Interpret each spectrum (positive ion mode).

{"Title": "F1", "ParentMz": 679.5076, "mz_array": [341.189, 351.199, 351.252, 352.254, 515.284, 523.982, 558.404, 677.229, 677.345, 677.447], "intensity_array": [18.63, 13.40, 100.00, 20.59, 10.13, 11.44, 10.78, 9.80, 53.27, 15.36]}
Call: Ion formula probably C38H72NaO8+. This ion alone may not settle the call. Eluted at 407 s.

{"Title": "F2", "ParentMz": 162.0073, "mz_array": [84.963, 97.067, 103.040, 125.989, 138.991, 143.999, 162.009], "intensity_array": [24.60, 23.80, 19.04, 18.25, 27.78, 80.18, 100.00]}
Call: Reads as inorganic or metal-containing ion. Estimated probability 0.80. Eluted at 46 s.

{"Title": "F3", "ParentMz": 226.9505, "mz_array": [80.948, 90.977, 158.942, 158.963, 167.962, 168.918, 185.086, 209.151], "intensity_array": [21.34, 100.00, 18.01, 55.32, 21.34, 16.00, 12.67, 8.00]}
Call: Reads as inorganic or metal-containing ion. Estimated probability 0.80. Eluted at 584 s.

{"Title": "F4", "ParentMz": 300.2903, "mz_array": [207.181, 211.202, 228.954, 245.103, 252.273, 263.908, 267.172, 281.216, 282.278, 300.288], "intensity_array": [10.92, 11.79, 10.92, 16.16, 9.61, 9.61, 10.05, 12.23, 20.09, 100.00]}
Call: C18H38NO2+; most likely C18H37NO2 as [M+H]+. No structure assigned. Eluted at 330 s.

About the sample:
Organism or sample type: Homo sapiens
MS platform: maXis
Study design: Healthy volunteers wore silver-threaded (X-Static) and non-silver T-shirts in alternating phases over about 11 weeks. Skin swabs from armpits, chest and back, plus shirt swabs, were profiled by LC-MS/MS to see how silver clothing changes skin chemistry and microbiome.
Material: skin swab, lower back
Clinical group: healthy
Time: Week 7
Method: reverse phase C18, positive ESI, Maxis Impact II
Project: Lululemon clothes study
